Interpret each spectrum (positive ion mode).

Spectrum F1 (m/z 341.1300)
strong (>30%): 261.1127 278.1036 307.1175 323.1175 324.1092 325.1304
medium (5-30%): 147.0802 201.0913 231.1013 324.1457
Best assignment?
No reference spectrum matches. Formula: undetermined. Retention time: 3.4 min.

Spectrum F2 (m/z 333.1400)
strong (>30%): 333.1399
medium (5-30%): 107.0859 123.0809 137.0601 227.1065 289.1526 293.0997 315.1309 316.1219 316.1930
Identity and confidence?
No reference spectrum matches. Formula: undetermined. Mass differences fit H2O to 315.1309. Low-mass fragments fit 123.0809 C8H11O+, 107.0859 C8H11+. Retention time: 3.5 min.

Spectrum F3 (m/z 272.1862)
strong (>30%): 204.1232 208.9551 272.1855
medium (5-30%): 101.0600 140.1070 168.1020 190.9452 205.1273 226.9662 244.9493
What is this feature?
Tentative composition C14H26NO4+. This scan alone may not settle the call. Confidence 0.74. Retention time: 3.5 min.
Peak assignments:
  101.0600 C5H9O2+
  140.1070 C8H14NO+
  168.1020 C9H14NO2+
  204.1232 C9H18NO4+
  272.1855 precursor

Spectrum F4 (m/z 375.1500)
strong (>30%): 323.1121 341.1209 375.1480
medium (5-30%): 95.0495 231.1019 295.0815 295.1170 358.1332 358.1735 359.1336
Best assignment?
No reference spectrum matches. Candidate ion formulas, none certain: C14H23N4O8+ (score 0.12, explains 77%). Low-mass fragments fit 95.0495 C6H7O+. Retention time: 3.5 min.

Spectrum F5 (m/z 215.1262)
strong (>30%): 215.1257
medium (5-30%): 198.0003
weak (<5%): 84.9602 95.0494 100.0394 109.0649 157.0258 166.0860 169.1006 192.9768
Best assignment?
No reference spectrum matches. Formula: undetermined. Low-mass fragments fit 109.0649 C7H9O+, 95.0494 C6H7O+. Retention time: 3.5 min.

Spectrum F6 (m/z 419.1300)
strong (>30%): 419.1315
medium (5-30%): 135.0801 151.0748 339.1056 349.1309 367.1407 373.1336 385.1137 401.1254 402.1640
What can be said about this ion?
Tentative composition C19H24NaO9+. Confidence 0.58. Retention time: 3.5 min.
Peak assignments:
  135.0801 C9H11O+
  151.0748 C9H11O2+
  339.1056 C14H20NaO8+
  367.1407 C18H23O8+
  419.1315 precursor

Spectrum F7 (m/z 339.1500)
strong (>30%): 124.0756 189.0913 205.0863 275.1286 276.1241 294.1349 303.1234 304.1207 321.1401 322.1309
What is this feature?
Likely calcium adduct ion: CaC13H31O5S+. Confidence 0.55. Retention time: 3.5 min.

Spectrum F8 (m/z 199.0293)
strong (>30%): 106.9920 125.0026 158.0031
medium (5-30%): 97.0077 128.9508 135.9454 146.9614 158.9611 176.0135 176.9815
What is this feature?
Reads as inorganic or metal-containing ion. This scan alone may not settle the call. Confidence 0.78. Retention time: 3.5 min.

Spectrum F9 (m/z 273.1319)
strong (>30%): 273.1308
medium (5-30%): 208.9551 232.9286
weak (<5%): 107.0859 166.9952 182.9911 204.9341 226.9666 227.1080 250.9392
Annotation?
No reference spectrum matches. Formula: undetermined. Low-mass fragments fit 107.0859 C8H11+. Retention time: 3.5 min.

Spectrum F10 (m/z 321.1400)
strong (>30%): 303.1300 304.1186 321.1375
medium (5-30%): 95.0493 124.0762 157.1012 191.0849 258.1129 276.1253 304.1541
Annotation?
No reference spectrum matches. Formula: undetermined. Mass differences fit H2O to 303.1300. Low-mass fragments fit 157.1012 C12H13+, 124.0762 C7H10NO+, 95.0493 C6H7O+. Retention time: 3.5 min.

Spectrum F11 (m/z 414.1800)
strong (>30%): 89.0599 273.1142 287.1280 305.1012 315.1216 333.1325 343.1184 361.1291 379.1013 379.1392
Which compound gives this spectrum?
Reads as metal adduct ion. This scan alone may not settle the call. Confidence 0.70. Retention time: 3.5 min.

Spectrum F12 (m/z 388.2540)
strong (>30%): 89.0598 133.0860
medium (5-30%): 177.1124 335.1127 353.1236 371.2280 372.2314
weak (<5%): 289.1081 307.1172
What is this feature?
Tentatively Octaethylene glycol, OCCOCCOCCOCCOCCOCCOCCOCCO (C16H34O9, [M+NH4]+). Likely class: Organooxygen compounds. Confidence 0.59. Retention time: 3.6 min.
Peak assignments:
  89.0598 C4H9O2+
  133.0860 C6H13O3+
  177.1124 C8H17O4+
  371.2280 C16H35O9+
Chance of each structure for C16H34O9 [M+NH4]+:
  Octaethylene glycol, OCCOCCOCCOCCOCCOCCOCCOCCO 0.59
  none of these 0.41

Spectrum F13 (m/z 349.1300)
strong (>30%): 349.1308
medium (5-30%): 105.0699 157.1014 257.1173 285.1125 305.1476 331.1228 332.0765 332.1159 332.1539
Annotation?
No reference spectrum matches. Formula: undetermined. Low-mass fragments fit 157.1014 C12H13+, 105.0699 C8H9+. Retention time: 3.6 min.

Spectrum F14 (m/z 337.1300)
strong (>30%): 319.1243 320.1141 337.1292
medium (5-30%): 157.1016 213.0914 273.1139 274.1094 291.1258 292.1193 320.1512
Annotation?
Reads as metal adduct ion. Confidence 0.65. Retention time: 3.6 min.

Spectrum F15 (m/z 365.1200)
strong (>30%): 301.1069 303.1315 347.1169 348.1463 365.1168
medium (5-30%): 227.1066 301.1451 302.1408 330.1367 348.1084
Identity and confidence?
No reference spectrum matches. Formula: undetermined. Retention time: 3.6 min.

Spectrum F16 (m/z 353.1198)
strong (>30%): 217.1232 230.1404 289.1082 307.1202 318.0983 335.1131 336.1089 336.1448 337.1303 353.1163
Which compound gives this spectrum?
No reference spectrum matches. Formula: undetermined. Retention time: 3.6 min.

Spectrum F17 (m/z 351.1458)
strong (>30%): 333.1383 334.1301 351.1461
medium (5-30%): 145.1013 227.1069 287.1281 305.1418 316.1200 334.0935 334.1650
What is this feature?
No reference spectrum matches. Formula: undetermined. Mass differences fit CH2O2 to 305.1418. Low-mass fragments fit 145.1013 C11H13+. Retention time: 3.7 min.

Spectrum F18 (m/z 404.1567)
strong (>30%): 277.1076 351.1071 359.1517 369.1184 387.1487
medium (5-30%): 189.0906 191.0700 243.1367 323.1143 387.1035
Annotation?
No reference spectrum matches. Formula: undetermined. Retention time: 3.7 min.

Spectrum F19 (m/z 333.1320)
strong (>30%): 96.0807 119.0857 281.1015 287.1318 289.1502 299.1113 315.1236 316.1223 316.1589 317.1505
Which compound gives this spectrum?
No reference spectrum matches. Formula: undetermined. Low-mass fragments fit 119.0857 C9H11+, 96.0807 C6H10N+. Retention time: 3.7 min.

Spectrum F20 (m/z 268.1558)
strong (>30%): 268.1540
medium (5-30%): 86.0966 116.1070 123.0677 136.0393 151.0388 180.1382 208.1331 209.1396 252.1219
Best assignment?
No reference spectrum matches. Formula: undetermined. Low-mass fragments fit 116.1070 C6H14NO+, 86.0966 C5H12N+. Retention time: 3.7 min.

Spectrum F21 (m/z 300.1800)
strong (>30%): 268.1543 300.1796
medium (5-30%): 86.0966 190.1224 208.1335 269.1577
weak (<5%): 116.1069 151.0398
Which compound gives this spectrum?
The ion is C15H26NO5+. This scan alone may not settle the call. Confidence 0.93. Retention time: 3.7 min.
Peak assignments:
  86.0966 C5H12N+
  116.1069 C6H14NO+
  151.0398 C8H7O3+
  190.1224 C12H16NO+
  208.1335 C12H18NO2+
  268.1543 C14H22NO4+
  300.1796 precursor

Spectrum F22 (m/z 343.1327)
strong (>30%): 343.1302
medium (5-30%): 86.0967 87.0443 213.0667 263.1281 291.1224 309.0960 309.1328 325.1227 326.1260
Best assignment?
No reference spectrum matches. Formula: undetermined. Mass differences fit H2O to 325.1227. Low-mass fragments fit 87.0443 C4H7O2+, 86.0967 C5H12N+. Retention time: 3.8 min.

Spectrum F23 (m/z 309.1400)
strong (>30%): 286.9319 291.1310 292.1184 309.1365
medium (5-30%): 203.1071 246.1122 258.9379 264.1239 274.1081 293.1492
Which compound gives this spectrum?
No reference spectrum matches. Formula: undetermined. Mass differences fit H2O to 291.1310. Retention time: 3.8 min.

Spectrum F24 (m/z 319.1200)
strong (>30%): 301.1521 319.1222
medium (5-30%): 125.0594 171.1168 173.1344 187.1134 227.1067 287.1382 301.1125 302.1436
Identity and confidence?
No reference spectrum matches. Formula: undetermined. Low-mass fragments fit 171.1168 C13H15+. Retention time: 3.8 min.

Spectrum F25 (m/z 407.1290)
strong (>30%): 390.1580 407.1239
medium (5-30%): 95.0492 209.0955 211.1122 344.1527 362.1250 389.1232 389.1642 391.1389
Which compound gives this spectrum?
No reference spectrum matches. Formula: undetermined. Low-mass fragments fit 95.0492 C6H7O+. Retention time: 3.8 min.

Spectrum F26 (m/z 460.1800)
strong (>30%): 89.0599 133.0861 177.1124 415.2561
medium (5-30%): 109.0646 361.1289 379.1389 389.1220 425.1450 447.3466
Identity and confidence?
Tentative composition C20H30NO11+. Confidence 0.51. Retention time: 3.8 min.
Peak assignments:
  89.0599 C4H9O2+
  109.0646 C7H9O+
  133.0861 C6H13O3+
  177.1124 C8H17O4+
  361.1289 C19H21O7+
  379.1389 C19H23O8+
  389.1220 C20H21O8+
  425.1450 C20H25O10+
Chance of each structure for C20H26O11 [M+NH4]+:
  Yadanziolide B, CC1=CC(=O)C(O)C2(C)C1C(O)C1OC(=O)C(O)C3(O)C4(CO)OCC13C2C(O)C4O 0.14
  none of these 0.86

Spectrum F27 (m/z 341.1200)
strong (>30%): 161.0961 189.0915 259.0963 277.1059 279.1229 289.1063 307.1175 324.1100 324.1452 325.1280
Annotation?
Likely calcium adduct ion: CaC14H25N2O3S+. Confidence 0.54. Retention time: 3.9 min.

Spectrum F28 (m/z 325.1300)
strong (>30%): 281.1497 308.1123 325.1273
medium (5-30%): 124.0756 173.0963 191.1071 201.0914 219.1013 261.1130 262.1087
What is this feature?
Likely calcium adduct ion: CaC13H23N3O4+. Confidence 0.70. Retention time: 3.9 min.

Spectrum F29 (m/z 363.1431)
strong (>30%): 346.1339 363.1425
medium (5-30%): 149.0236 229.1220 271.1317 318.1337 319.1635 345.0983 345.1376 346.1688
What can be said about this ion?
Likely formula C19H22O7 ([M+H]+, ion C19H23O7+). Confidence 0.75. Retention time: 3.9 min.
Peak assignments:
  149.0236 C8H5O3+
  229.1220 C15H17O2+
  271.1317 C17H19O3+
  363.1425 precursor
Chance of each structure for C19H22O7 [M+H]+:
  Nagilactone C, CC(C)c1oc(=O)cc2c1C(O)C1OC(=O)C3(C)C(O)C4OC4C2(C)C13 0.12
  CC(C)c1oc(=O)cc2c1C(O)C1OC(=O)C3(C)CC(=O)C(O)C2(C)C13 0.09
  Shinjulactone B, CC1=CC(=O)OC1C1(C)CC2OC(=O)CC3C(C)C(=O)C(O)=C1C23CO 0.06
  none of these 0.73

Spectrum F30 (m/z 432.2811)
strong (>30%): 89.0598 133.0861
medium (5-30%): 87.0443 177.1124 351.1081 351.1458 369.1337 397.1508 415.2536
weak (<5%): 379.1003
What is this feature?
Likely Nonaethylene glycol, OCCOCCOCCOCCOCCOCCOCCOCCOCCO (C18H38O10, [M+NH4]+). Likely class: Organooxygen compounds. Confidence 0.83. Retention time: 3.9 min.
Peak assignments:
  87.0443 C4H7O2+
  89.0598 C4H9O2+
  133.0861 C6H13O3+
  177.1124 C8H17O4+
  415.2536 C18H39O10+
Chance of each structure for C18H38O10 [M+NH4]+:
  Nonaethylene glycol, OCCOCCOCCOCCOCCOCCOCCOCCOCCO 0.83
  none of these 0.17

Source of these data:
Source given for the study: environmental samples
MS platform: Q Exactive
Preparation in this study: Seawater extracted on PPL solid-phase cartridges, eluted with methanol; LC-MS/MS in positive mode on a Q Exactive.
Extract: PPL solid-phase extraction
Material: seawater dissolved organic matter
Method: positive mode
Data set: Marine DOM Hawaii K-Bay Survey
Tags: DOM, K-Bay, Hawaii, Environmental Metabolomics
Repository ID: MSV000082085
